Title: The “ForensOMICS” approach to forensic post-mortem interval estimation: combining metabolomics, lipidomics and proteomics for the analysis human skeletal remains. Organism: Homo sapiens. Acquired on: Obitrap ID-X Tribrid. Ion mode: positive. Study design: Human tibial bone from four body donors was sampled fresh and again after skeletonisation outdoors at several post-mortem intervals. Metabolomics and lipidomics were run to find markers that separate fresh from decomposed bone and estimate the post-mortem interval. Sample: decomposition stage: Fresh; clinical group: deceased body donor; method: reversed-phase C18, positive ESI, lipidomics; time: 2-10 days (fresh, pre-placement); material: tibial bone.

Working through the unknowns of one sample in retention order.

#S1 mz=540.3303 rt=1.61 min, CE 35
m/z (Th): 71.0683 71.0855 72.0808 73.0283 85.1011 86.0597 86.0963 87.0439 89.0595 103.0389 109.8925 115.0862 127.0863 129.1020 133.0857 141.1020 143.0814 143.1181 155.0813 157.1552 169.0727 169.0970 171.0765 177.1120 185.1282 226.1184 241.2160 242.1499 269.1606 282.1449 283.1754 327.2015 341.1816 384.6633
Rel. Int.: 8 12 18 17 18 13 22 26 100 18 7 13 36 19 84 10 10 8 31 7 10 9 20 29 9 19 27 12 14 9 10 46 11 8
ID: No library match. No formula scored well. Small ions: 169.0970 C8H13N2O2+, 155.0813 C7H11N2O2+, 143.1181 C7H15N2O+, 143.0814 C6H11N2O2+, 141.1020 C7H13N2O+, 129.1020 C6H13N2O+, 127.0863 C6H11N2O+, 115.0862 C5H11N2O+, 103.0389 C4H7O3+, 89.0595 C4H9O2+, 87.0439 C4H7O2+, 86.0963 C5H12N+, 86.0597 C4H8NO+, 85.1011 C6H13+, 73.0283 C3H5O2+, 72.0808 C4H10N+, 71.0855 C5H11+.

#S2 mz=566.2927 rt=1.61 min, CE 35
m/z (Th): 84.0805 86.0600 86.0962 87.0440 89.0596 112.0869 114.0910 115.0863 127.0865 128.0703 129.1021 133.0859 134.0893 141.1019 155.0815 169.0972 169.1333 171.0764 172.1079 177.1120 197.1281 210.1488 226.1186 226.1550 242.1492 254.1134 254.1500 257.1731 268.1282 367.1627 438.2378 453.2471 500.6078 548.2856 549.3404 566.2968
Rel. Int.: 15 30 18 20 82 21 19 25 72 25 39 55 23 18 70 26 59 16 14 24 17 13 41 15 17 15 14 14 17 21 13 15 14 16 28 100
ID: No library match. Formula candidates: C25H40N7O8+ (91% of fragment height). Small ions: 171.0764 C7H11N2O3+, 169.1333 C9H17N2O+, 169.0972 C8H13N2O2+, 155.0815 C7H11N2O2+, 141.1019 C7H13N2O+, 129.1021 C6H13N2O+, 128.0703 C6H10NO2+, 127.0865 C6H11N2O+, 115.0863 C5H11N2O+, 112.0869 C5H10N3+, 89.0596 C4H9O2+, 87.0440 C4H7O2+, 86.0962 C5H12N+, 86.0600 C4H8NO+, 84.0805 C5H10N+.

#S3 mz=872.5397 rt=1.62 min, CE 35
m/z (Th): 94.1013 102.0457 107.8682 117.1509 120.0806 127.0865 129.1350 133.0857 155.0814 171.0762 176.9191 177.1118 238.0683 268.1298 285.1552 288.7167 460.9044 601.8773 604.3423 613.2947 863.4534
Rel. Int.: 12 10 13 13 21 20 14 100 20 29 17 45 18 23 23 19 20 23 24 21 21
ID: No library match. No formula scored well. Small ions: 171.0762 C7H11N2O3+, 155.0814 C7H11N2O2+, 127.0865 C6H11N2O+, 120.0806 C8H10N+.

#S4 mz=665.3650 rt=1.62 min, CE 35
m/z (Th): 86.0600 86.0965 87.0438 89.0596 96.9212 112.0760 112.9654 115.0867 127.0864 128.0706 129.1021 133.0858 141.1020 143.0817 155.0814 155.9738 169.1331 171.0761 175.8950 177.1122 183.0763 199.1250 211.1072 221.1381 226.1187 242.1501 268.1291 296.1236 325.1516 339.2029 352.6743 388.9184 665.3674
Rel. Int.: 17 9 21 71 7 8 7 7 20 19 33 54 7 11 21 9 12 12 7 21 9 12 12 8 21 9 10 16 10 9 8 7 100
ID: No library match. Formula candidates: C34H53N2O11+ (96% of fragment height). Small ions: 171.0761 C7H11N2O3+, 155.0814 C7H11N2O2+, 141.1020 C7H13N2O+, 129.1021 C6H13N2O+, 128.0706 C6H10NO2+, 127.0864 C6H11N2O+, 115.0867 C5H11N2O+, 112.0760 C6H10NO+, 89.0596 C4H9O2+, 87.0438 C4H7O2+, 86.0965 C5H12N+, 86.0600 C4H8NO+. The spectrum may be mixed.

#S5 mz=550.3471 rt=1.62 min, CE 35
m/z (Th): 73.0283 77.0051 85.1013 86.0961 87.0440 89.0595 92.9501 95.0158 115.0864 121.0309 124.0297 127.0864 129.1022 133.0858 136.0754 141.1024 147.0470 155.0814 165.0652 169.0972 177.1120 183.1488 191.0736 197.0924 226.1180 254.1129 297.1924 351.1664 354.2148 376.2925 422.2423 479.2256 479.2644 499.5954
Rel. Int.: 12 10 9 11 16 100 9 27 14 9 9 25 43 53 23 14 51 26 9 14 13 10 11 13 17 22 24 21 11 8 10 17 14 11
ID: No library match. No formula scored well. Small ions: 169.0972 C8H13N2O2+, 155.0814 C7H11N2O2+, 141.1024 C7H13N2O+, 136.0754 C8H10NO+, 129.1022 C6H13N2O+, 127.0864 C6H11N2O+, 115.0864 C5H11N2O+, 89.0595 C4H9O2+, 87.0440 C4H7O2+, 86.0961 C5H12N+, 85.1013 C6H13+, 73.0283 C3H5O2+.

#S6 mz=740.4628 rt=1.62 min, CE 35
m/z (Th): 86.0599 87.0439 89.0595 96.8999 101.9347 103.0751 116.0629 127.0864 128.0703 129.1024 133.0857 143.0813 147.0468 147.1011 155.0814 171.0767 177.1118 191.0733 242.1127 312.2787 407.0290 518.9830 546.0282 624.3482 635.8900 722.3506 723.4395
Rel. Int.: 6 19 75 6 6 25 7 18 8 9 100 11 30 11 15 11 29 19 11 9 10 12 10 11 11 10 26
ion: - [C4H7O2+] [C4H9O2+] - - [C5H11O2+] - - - - - - - [C7H15O3+] - - [C8H17O4+] [C14H9N+•] - - - - - - - - [C32H67O17+ loss of NH3]
ID: [M+NH4]+ of C32H66O17; best candidate, uncertain: HO-PEG16-OH, OCCOCCOCCOCCOCCOCCOCCOCCOCCOCCOCCOCCOCCOCCOCCOCCO.
Ranked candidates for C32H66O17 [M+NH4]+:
- HO-PEG16-OH, OCCOCCOCCOCCOCCOCCOCCOCCOCCOCCOCCOCCOCCOCCOCCOCCO: 67%
- none of these: 33%

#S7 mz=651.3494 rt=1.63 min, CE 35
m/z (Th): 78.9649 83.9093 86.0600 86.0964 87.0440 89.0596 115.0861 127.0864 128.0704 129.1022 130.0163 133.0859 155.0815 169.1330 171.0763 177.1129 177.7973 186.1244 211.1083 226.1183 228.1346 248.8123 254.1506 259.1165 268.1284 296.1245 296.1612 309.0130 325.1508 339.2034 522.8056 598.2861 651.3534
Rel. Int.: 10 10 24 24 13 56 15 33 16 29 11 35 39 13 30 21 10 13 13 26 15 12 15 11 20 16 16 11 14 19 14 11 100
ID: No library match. No formula scored well. Small ions: 171.0763 C7H11N2O3+, 155.0815 C7H11N2O2+, 129.1022 C6H13N2O+, 128.0704 C6H10NO2+, 127.0864 C6H11N2O+, 115.0861 C5H11N2O+, 89.0596 C4H9O2+, 87.0440 C4H7O2+, 86.0964 C5H12N+, 86.0600 C4H8NO+.

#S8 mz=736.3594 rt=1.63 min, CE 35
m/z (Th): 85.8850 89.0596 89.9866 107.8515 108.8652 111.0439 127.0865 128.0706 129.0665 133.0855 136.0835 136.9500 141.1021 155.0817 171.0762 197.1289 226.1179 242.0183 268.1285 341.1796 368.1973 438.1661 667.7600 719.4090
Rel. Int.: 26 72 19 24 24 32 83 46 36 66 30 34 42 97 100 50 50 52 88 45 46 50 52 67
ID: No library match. No formula scored well. Small ions: 171.0762 C7H11N2O3+, 155.0817 C7H11N2O2+, 141.1021 C7H13N2O+, 128.0706 C6H10NO2+, 127.0865 C6H11N2O+, 111.0439 C6H7O2+, 89.0596 C4H9O2+.

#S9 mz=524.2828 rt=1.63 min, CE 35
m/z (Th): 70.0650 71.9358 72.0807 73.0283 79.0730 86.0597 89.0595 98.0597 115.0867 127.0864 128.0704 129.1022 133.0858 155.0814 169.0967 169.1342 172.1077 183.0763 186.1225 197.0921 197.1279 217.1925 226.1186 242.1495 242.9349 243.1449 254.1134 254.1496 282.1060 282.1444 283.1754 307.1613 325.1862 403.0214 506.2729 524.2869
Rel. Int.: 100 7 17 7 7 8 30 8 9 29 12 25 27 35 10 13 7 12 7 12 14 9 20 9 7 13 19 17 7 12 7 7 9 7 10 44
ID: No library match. No formula scored well. Small ions: 172.1077 C7H14N3O2+, 155.0814 C7H11N2O2+, 129.1022 C6H13N2O+, 128.0704 C6H10NO2+, 127.0864 C6H11N2O+, 115.0867 C5H11N2O+, 89.0595 C4H9O2+, 86.0597 C4H8NO+, 73.0283 C3H5O2+, 72.0807 C4H10N+, 70.0650 C4H8N+. The spectrum may be mixed.

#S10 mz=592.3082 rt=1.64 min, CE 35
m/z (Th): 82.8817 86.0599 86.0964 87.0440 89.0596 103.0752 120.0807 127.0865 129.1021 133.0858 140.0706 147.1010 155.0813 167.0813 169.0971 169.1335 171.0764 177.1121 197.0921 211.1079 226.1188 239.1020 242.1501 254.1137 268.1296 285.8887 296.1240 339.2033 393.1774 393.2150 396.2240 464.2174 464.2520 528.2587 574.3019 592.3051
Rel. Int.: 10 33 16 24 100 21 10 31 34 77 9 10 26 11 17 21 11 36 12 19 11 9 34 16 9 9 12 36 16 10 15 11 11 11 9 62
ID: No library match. Formula candidates: C26H46N3O12+ (96% of fragment height). Small ions: 171.0764 C7H11N2O3+, 169.1335 C9H17N2O+, 169.0971 C8H13N2O2+, 167.0813 C8H11N2O2+, 155.0813 C7H11N2O2+, 140.0706 C7H10NO2+, 129.1021 C6H13N2O+, 127.0865 C6H11N2O+, 120.0807 C8H10N+, 103.0752 C5H11O2+, 89.0596 C4H9O2+, 87.0440 C4H7O2+, 86.0964 C5H12N+, 86.0599 C4H8NO+.

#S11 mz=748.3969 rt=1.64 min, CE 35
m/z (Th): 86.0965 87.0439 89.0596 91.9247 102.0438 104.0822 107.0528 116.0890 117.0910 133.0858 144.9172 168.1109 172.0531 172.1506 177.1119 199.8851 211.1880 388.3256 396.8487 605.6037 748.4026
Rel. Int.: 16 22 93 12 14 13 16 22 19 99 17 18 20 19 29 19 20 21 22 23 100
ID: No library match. No formula scored well. Small ions: 117.0910 C6H13O2+, 104.0822 C3H10N3O+, 89.0596 C4H9O2+, 87.0439 C4H7O2+, 86.0965 C5H12N+.

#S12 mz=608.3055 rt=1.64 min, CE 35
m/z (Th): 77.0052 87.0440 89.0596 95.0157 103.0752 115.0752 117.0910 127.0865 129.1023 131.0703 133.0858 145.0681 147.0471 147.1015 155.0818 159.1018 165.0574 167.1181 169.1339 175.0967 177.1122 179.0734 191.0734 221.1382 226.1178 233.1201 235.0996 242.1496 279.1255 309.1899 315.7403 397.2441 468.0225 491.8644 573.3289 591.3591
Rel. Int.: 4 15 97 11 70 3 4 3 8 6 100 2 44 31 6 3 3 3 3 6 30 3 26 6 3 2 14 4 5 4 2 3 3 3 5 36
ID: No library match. No formula scored well. Small ions: 147.1015 C7H15O3+, 131.0703 C6H11O3+, 129.1023 C6H13N2O+, 103.0752 C5H11O2+, 89.0596 C4H9O2+, 87.0440 C4H7O2+. The spectrum may be mixed.

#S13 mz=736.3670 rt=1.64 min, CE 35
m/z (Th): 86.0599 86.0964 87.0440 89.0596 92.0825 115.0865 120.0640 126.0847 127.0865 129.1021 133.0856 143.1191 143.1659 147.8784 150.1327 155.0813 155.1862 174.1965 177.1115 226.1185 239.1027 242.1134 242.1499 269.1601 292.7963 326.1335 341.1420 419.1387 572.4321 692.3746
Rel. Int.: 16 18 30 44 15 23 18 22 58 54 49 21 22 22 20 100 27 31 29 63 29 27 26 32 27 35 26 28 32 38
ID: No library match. No formula scored well. Precursor loses CO2 to 692.3746. Small ions: 174.1965 C9H24N3+, 155.0813 C7H11N2O2+, 129.1021 C6H13N2O+, 127.0865 C6H11N2O+, 115.0865 C5H11N2O+, 89.0596 C4H9O2+, 87.0440 C4H7O2+, 86.0964 C5H12N+, 86.0599 C4H8NO+.

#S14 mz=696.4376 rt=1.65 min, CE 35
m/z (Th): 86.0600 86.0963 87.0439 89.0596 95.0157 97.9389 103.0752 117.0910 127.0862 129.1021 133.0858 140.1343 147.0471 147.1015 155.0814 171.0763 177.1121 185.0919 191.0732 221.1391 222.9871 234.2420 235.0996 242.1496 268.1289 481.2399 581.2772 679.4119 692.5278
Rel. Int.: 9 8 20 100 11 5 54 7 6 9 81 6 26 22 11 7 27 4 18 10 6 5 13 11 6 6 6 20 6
ion: - - [C4H7O2+] [C4H9O2+ from *CCOCCO] - - [C5H11O2+] [C6H13O2+] - - - - - [C7H15O3+] - - [C8H17O4+ from *CCOCCOCCOCCO] - [C14H9N+•] [C10H21O5+ from *CCOCCOCCOCCOCCO] - - [C16H13NO+•] - - - - [C30H63O16+ loss of NH3] -
ID: [M+NH4]+ of C30H62O16, probably HO-PEG15-OH, OCCOCCOCCOCCOCCOCCOCCOCCOCCOCCOCCOCCOCCOCCOCCO. Class: Organooxygen compounds.
Ranked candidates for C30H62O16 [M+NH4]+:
- HO-PEG15-OH, OCCOCCOCCOCCOCCOCCOCCOCCOCCOCCOCCOCCOCCOCCOCCO: 86%
- none of these: 14%

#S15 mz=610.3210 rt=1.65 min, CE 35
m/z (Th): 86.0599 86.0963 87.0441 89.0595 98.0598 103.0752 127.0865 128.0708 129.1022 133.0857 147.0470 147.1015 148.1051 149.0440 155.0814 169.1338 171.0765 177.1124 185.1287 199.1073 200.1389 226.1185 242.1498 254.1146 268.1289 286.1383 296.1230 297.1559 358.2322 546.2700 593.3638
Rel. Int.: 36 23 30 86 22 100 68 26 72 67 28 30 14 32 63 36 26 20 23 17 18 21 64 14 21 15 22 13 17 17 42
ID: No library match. No formula scored well. Small ions: 169.1338 C9H17N2O+, 155.0814 C7H11N2O2+, 147.1015 C7H15O3+, 129.1022 C6H13N2O+, 128.0708 C6H10NO2+, 127.0865 C6H11N2O+, 103.0752 C5H11O2+, 98.0598 C5H8NO+, 89.0595 C4H9O2+, 87.0441 C4H7O2+, 86.0963 C5H12N+, 86.0599 C4H8NO+.

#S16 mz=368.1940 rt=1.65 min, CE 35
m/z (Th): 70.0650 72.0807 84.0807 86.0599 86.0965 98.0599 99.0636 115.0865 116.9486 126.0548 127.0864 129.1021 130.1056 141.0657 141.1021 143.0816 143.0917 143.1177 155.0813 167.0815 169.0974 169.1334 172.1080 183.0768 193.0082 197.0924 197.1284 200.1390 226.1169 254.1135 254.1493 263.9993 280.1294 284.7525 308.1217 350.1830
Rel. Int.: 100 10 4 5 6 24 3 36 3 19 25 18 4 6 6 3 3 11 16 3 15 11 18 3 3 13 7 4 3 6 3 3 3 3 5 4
ion: [C4H8N+] [C4H10N+] - [C4H8NO+] [C5H12N+] [C5H8NO+] - [C5H11N2O+] - [C6H8NO2+] [C6H11N2O+] [C6H13N2O+] - [C6H9N2O2+] [C7H13N2O+] - - [C7H15N2O+] [C7H11N2O2+] - [C8H13N2O2+ loss of C8H13N3O3] [C9H17N2O+ loss of C7H9N3O4] [C7H14N3O2+ loss of C9H12N2O3] - - [C9H13N2O3+ loss of C7H13N3O2] [C10H17N2O2+ loss of C6H9N3O3] - - [C11H16N3O4+ loss of C5H10N2O] - - - - - [C16H24N5O4+ loss of H2O]
ID: C16H26N5O5+; most likely C16H25N5O5 as [M+H]+. No structure assigned. Class: Polypeptides.
Ranked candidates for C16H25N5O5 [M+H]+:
- CC(NC(=O)C1CCCN1C=O)C(=O)NCC(=O)N1CCCC1C(N)=O (in silico): 20%
- none of these: 80%
